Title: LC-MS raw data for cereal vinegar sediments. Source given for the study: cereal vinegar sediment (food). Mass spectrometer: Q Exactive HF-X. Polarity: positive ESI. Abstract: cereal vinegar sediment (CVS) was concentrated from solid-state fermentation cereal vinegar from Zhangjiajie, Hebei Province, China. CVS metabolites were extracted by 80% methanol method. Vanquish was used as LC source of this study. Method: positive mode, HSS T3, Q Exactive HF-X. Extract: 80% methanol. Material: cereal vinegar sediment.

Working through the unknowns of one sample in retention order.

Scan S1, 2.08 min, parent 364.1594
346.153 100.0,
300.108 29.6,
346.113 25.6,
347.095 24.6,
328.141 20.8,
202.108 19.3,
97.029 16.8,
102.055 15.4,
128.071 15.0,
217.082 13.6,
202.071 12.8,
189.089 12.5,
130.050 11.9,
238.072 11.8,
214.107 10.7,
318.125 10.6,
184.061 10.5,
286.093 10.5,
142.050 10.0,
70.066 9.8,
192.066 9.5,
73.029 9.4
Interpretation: Precursor loses 2 H2O to 328.141, C6H10O5 to 202.108. Low-mass fragments fit 142.050 C6H8NO3+, 130.050 C5H8NO3+, 128.071 C6H10NO2+, 102.055 C4H8NO2+, 97.029 C5H5O2+, 73.029 C3H5O2+. No confident formula. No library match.

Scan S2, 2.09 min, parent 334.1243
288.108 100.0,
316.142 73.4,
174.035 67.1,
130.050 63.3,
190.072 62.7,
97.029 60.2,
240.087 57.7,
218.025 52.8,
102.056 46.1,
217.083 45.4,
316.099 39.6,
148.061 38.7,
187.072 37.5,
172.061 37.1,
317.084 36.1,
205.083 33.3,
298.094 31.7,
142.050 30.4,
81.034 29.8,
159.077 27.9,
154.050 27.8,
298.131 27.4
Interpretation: Precursor loses C5H7NO3 to 205.083. Ion C12H20N3O8+, likely [M+H]+ of C12H19N3O8; structure open.

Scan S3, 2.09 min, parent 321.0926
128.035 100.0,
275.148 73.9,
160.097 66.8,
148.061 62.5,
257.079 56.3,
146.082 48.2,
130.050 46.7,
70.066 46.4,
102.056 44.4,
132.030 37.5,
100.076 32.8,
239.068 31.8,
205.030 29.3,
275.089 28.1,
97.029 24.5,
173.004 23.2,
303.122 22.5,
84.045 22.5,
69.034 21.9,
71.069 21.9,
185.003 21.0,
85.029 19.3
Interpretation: Precursor loses CH2O2 to 275.089, CH2O2 + H2O to 257.079. Low-mass fragments fit 160.097 C7H14NO3+, 146.082 C6H12NO3+, 130.050 C5H8NO3+, 128.035 C5H6NO3+, 102.056 C4H8NO2+, 100.076 C5H10NO+, 97.029 C5H5O2+, 70.066 C4H8N+. Possible markers: 70.066 (proline immonium). No confident formula. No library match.

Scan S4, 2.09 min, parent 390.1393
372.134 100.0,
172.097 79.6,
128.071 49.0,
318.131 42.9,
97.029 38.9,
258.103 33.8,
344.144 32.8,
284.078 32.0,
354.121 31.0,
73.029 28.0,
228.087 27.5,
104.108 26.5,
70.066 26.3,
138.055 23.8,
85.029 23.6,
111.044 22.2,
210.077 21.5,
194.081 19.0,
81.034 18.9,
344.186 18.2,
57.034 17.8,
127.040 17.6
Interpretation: Precursor loses 2 H2O to 354.121, C6H10O5 to 228.087, C6H12O6 to 210.077. Low-mass fragments fit 128.071 C6H10NO2+, 111.044 C6H7O2+, 104.108 C5H14NO+, 97.029 C5H5O2+, 85.029 C4H5O2+, 81.034 C5H5O+, 73.029 C3H5O2+, 70.066 C4H8N+. Possible markers: 104.108 (choline), 70.066 (proline immonium). No confident formula. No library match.

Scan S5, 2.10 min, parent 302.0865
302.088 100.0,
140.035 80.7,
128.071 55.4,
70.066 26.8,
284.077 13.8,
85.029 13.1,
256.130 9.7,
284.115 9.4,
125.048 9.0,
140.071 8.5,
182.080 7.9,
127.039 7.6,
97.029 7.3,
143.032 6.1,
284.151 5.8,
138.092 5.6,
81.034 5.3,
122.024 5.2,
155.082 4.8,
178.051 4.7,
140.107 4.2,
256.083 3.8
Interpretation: Precursor loses H2O to 284.077, C6H10O5 to 140.035. Ion C12H16NO8+, likely [M+H]+ of C12H15NO8; structure open.

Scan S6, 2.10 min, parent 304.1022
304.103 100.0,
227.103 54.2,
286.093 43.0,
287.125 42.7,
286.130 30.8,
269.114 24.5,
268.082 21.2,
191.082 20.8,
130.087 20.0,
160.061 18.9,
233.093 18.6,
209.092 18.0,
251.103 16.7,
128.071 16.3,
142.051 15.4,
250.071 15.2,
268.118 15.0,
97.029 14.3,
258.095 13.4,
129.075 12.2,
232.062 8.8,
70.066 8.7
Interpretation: Precursor loses H2O to 286.093, 2 H2O to 268.082, C6H10O5 to 142.051, C6H8O6 to 128.071. Tentative composition C12H18NO8+. Another ion of the same compound would help confirm this.

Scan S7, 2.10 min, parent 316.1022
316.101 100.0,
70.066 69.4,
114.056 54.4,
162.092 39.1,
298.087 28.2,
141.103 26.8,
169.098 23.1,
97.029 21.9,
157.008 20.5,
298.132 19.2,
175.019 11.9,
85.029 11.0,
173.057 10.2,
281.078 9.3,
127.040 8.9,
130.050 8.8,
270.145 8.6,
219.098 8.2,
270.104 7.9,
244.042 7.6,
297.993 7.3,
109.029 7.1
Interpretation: Low-mass fragments fit 173.057 C6H9N2O4+, 169.098 C8H13N2O2+, 141.103 C7H13N2O+, 127.040 C6H7O3+, 114.056 C5H8NO2+, 97.029 C5H5O2+, 85.029 C4H5O2+, 70.066 C4H8N+. Possible markers: 70.066 (proline immonium). No confident formula. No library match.

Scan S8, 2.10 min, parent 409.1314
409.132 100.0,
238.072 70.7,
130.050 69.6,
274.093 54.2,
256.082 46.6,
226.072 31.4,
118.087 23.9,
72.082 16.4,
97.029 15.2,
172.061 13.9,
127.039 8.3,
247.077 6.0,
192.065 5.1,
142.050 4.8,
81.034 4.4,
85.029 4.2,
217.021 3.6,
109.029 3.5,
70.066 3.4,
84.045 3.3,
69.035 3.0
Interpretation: Low-mass fragments fit 172.061 C7H10NO4+, 130.050 C5H8NO3+, 127.039 C6H7O3+, 118.087 C5H12NO2+, 97.029 C5H5O2+, 85.029 C4H5O2+, 81.034 C5H5O+, 72.082 C4H10N+. No confident formula. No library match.

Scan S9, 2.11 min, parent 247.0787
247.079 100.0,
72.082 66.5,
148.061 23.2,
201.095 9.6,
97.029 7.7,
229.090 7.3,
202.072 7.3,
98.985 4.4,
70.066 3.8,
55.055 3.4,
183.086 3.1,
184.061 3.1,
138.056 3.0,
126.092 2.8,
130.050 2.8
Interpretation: Low-mass fragments fit 97.029 C5H5O2+. No confident formula. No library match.

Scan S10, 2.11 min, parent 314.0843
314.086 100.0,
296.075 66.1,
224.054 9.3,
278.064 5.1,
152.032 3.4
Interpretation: Precursor loses H2O to 296.075. [M+Na]+ of C11H17NO8; a weak lead is N-Fructosyl pyroglutamate, O=C(O)C1CCC(=O)N1CC1(O)OC(CO)C(O)C1O or something close to it.
Structure candidates for C11H17NO8 [M+Na]+, most likely first: N-Fructosyl pyroglutamate, O=C(O)C1CCC(=O)N1CC1(O)OC(CO)C(O)C1O, p=18%; O=C(O)C1CCC(=O)N1CC1(O)OCC(O)C(O)C1O, p=9%; not listed, p=73%

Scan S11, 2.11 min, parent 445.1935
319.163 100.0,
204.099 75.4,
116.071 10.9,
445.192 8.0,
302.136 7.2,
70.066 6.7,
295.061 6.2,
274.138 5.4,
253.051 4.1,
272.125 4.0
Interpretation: Ion C18H29N4O9+, likely [M+H]+ of C18H28N4O9; structure open.

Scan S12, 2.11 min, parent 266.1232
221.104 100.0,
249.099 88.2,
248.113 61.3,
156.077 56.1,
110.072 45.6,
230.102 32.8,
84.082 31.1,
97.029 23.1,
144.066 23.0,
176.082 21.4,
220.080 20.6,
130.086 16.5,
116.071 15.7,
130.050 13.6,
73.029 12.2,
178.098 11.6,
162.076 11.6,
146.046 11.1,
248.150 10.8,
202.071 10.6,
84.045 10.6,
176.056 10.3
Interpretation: Precursor loses NH3 to 249.099, H2O to 248.113, 2 H2O to 230.102. Ion C10H20NO7+, likely [M+H]+ of C10H19NO7; structure open.

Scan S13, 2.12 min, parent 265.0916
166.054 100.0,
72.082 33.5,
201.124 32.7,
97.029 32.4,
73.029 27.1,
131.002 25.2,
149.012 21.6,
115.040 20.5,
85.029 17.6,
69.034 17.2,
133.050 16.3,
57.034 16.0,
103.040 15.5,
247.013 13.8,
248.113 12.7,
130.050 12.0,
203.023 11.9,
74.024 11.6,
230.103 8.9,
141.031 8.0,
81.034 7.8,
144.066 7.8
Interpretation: Precursor loses C5H8O4 to 133.050, C6H10O5 to 103.040, C6H12O6 to 85.029. Low-mass fragments fit 133.050 C5H9O4+, 130.050 C5H8NO3+, 115.040 C5H7O3+, 103.040 C4H7O3+, 97.029 C5H5O2+, 85.029 C4H5O2+, 73.029 C3H5O2+, 72.082 C4H10N+. No confident formula. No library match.

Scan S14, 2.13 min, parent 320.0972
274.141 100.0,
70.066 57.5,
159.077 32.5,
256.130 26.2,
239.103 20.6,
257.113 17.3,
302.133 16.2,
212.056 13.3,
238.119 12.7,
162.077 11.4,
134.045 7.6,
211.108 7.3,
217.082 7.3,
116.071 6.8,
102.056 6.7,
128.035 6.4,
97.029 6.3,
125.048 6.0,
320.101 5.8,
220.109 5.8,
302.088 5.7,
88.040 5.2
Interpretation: The ion is C12H18NO9+. This scan alone may not settle the call. Some main peaks are unassigned, so the spectrum may be mixed.

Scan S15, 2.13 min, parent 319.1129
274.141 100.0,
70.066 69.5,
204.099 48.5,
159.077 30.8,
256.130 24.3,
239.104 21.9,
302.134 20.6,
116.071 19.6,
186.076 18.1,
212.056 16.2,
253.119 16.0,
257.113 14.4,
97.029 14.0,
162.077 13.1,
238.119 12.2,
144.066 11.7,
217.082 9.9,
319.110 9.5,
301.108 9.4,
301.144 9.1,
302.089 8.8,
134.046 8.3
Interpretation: Low-mass fragments fit 162.077 C6H12NO4+, 159.077 C6H11N2O3+, 144.066 C6H10NO3+, 116.071 C5H10NO2+, 97.029 C5H5O2+, 70.066 C4H8N+. Possible markers: 70.066 (proline immonium). No confident formula. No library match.

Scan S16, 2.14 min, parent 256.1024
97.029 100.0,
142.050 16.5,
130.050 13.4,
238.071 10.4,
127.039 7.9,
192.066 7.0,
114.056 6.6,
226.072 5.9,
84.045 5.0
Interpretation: Low-mass fragments fit 142.050 C6H8NO3+, 130.050 C5H8NO3+, 127.039 C6H7O3+, 114.056 C5H8NO2+, 97.029 C5H5O2+. Ranked ion formulas (unconfirmed): C8H18NO8+ 0.87. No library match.

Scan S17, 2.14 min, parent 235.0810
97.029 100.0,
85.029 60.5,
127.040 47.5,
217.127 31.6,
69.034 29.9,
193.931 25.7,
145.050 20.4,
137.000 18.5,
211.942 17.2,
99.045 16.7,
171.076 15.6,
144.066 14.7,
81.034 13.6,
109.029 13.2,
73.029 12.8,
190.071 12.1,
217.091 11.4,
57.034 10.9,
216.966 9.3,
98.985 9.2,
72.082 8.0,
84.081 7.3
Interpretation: Precursor loses C6H10O5 to 73.029. Tentative composition C9H15O7+.

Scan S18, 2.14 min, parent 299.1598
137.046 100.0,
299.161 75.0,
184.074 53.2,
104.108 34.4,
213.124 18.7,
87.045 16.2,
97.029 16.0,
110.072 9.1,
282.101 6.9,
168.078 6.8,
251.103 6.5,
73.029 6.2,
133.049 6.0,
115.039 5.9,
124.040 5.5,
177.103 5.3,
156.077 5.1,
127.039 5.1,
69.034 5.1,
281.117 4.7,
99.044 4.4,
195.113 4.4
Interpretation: Low-mass fragments fit 137.046 C5H5N4O+, 124.040 C6H6NO2+, 115.039 C5H7O3+, 110.072 C5H8N3+, 104.108 C5H14NO+, 97.029 C5H5O2+, 87.045 C4H7O2+, 73.029 C3H5O2+. Possible markers: 104.108 (choline). No confident formula. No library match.

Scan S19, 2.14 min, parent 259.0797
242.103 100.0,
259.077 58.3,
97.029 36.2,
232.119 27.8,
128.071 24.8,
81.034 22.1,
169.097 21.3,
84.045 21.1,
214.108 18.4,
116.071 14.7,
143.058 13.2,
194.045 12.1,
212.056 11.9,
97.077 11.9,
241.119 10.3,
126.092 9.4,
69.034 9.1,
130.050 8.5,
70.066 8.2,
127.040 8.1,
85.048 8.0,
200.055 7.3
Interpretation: Low-mass fragments fit 130.050 C5H8NO3+, 128.071 C6H10NO2+, 116.071 C5H10NO2+, 97.077 C5H9N2+, 97.029 C5H5O2+, 84.045 C4H6NO+, 81.034 C5H5O+, 69.034 C4H5O+. Possible markers: 84.045 (glutamate or glutamine fragment). No confident formula. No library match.

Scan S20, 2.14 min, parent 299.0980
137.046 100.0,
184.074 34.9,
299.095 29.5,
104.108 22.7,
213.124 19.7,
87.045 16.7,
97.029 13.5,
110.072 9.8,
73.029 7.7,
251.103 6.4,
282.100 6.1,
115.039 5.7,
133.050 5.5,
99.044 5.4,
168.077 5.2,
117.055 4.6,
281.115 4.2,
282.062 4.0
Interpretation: Precursor loses C6H10O5 to 137.046. Low-mass fragments fit 168.077 C7H10N3O2+, 137.046 C5H5N4O+, 115.039 C5H7O3+, 110.072 C5H8N3+, 99.044 C5H7O2+, 97.029 C5H5O2+, 87.045 C4H7O2+, 73.029 C3H5O2+. Ranked ion formulas (unconfirmed): C11H15N4O6+ 0.09. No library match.

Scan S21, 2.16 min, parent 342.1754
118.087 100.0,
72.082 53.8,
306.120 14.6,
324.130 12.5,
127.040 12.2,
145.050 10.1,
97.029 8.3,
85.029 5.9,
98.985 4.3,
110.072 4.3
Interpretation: Tentative composition C13H28NO9+. This spectrum alone may not be enough to confirm it.

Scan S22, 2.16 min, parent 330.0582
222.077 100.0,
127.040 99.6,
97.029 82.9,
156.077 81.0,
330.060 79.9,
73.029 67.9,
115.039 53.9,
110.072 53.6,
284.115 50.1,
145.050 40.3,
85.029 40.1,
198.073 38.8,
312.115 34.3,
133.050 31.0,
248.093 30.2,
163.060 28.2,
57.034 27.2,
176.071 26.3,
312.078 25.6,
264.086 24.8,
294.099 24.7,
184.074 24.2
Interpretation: Low-mass fragments fit 156.077 C6H10N3O2+, 145.050 C6H9O4+, 127.040 C6H7O3+, 115.039 C5H7O3+, 110.072 C5H8N3+, 97.029 C5H5O2+, 85.029 C4H5O2+, 73.029 C3H5O2+. Possible markers: 110.072 (histidine immonium). No confident formula. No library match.
